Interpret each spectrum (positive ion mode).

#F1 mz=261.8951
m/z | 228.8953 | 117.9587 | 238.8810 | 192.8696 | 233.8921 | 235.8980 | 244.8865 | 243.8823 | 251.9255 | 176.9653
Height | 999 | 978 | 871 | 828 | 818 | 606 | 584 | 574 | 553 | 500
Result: Likely inorganic or metal-containing ion. Confidence 0.65. It comes off at 9.7 min.

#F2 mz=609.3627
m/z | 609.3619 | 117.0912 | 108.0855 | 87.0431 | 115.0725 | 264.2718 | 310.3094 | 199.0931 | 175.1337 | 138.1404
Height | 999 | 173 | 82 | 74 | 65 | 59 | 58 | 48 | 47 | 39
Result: Low-mass fragments fit 117.0912 C6H13O2+. It comes off at 9.8 min.

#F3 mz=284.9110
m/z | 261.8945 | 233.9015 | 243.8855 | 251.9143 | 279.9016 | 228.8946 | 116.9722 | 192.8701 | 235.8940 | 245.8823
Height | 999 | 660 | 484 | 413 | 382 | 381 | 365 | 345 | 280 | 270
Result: Likely inorganic or metal-containing ion. Confidence 0.65. It comes off at 9.8 min.

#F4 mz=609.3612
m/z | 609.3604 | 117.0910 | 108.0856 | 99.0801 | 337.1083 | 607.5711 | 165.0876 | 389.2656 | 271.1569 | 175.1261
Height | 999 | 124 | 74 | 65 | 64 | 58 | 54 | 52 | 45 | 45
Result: Low-mass fragments fit 117.0910 C6H13O2+. It comes off at 9.8 min.

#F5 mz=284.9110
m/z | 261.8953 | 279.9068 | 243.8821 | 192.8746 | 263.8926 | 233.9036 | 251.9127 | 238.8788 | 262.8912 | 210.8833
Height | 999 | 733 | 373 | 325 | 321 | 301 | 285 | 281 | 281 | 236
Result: Likely inorganic or metal-containing ion. Confidence 0.65. It comes off at 9.8 min.

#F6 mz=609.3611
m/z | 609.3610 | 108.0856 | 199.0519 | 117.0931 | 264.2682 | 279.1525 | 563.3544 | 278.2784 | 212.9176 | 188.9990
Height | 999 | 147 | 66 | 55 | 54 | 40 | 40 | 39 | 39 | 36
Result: Neutral losses: CH2O2 to 563.3544. It comes off at 9.8 min.

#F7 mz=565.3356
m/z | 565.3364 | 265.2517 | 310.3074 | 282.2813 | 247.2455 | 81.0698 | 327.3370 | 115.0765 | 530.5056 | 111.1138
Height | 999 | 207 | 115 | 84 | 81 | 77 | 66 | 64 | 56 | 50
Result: Low-mass fragments fit 81.0698 C6H9+. It comes off at 9.8 min.

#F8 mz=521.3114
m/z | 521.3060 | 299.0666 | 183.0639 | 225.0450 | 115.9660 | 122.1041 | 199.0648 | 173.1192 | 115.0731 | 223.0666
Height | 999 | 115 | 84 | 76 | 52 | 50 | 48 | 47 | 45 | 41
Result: Likely siloxane background ion. A better scan would help confirm this. Confidence 0.77. It comes off at 9.8 min.

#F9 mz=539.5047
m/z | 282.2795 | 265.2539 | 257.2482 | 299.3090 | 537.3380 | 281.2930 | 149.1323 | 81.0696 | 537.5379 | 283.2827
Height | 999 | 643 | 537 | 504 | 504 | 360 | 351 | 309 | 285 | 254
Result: Best ion formula, uncertain: C34H67O4+. Some main peaks are unassigned, so the spectrum may be mixed. It comes off at 9.8 min.

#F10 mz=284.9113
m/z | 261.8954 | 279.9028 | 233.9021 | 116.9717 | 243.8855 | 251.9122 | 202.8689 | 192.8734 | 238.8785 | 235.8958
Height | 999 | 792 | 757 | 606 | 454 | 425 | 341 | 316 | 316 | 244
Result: Likely inorganic or metal-containing ion. Confidence 0.65. It comes off at 9.8 min.

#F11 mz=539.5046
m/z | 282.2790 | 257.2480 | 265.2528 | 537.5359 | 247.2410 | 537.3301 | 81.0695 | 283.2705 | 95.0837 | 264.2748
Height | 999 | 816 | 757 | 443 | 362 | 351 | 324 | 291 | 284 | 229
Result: Best ion formula, uncertain: C34H67O4+. Some main peaks are unassigned, so the spectrum may be mixed. It comes off at 9.8 min.

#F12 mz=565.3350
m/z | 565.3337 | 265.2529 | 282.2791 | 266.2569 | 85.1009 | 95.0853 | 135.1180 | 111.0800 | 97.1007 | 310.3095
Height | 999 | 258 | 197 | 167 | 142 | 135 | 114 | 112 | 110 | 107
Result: Low-mass fragments fit 97.1007 C7H13+, 95.0853 C7H11+, 85.1009 C6H13+. It comes off at 9.8 min.

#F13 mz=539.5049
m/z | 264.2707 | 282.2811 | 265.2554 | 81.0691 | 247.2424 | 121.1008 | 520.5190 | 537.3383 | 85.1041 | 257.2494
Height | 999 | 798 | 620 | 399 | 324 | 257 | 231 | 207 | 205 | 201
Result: The ion is C34H67O4+. A better scan would help confirm this. Some main peaks are unassigned, so the spectrum may be mixed. It comes off at 9.8 min.

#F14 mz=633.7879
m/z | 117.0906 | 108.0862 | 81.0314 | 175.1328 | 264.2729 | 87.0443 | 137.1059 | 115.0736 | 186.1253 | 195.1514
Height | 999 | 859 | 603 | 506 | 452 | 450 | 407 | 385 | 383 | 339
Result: Low-mass fragments fit 87.0443 C4H7O2+. It comes off at 9.8 min.

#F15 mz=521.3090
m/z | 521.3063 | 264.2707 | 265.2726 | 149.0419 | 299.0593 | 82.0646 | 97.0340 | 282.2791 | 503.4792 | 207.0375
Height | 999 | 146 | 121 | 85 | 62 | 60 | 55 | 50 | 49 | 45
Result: Low-mass fragments fit 82.0646 C5H8N+. It comes off at 9.9 min.

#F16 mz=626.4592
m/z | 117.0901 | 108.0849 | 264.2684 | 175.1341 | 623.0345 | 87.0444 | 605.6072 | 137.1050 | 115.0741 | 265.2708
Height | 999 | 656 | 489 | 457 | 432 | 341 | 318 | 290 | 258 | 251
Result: Low-mass fragments fit 87.0444 C4H7O2+. It comes off at 9.9 min.

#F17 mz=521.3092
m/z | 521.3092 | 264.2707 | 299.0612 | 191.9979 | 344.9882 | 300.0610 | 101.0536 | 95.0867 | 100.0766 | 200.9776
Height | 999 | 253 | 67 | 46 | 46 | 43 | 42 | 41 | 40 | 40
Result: Not annotated. It comes off at 9.9 min.

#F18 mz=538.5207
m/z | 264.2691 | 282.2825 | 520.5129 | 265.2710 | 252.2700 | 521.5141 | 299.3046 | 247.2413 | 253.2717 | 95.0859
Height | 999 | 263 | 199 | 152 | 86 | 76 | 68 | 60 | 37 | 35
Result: Likely the lipid Cer 34:1;O2 (C34H67NO3, [M+H]+). Confidence 0.74. It comes off at 9.9 min.
Assigned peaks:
- 264.2691 C18H34N+
- 247.2413 C18H31+

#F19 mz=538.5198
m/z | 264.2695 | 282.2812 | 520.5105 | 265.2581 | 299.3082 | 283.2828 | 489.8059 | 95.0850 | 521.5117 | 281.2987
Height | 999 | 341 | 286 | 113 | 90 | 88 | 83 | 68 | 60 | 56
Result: Ion C34H68NO3+, likely [M+H]+ of C34H67NO3; structure open. A better scan would help confirm this. Confidence 0.75. It comes off at 9.9 min.
Assigned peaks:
- 520.5105 C34H66NO2+ (loss of H2O)
- 264.2695 C18H34N+
- 95.0850 C7H11+

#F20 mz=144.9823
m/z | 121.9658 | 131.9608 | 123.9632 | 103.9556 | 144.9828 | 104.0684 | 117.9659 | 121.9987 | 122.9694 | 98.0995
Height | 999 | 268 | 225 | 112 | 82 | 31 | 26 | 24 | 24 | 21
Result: Likely inorganic or metal-containing ion. Confidence 0.80. It comes off at 10.0 min.

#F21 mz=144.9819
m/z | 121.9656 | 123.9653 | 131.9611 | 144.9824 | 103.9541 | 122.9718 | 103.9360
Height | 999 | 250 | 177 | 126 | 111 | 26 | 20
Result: Likely inorganic or metal-containing ion. Confidence 0.80. It comes off at 10.0 min.

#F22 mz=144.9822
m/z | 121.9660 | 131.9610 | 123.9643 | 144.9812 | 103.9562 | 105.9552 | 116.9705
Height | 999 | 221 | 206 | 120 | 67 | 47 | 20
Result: Likely inorganic or metal-containing ion. Confidence 0.80. It comes off at 10.0 min.

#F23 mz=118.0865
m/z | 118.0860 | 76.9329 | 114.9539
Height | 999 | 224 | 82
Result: Best ion formula, uncertain: C5H12NO2+. It comes off at 10.0 min.

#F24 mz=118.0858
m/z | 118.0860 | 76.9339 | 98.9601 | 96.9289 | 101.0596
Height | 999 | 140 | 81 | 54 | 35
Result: Best ion formula, uncertain: C5H12NO2+. A better scan would help confirm this. It comes off at 10.0 min.

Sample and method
Organism or sample type: Homo sapiens
Instrument: maXis
Sample metadata: material: stool; recent antibiotic use: <1 month; extract: ethanol extraction
Project: CMI - UVA Fecal Metabolomics 10.11.2018
Repository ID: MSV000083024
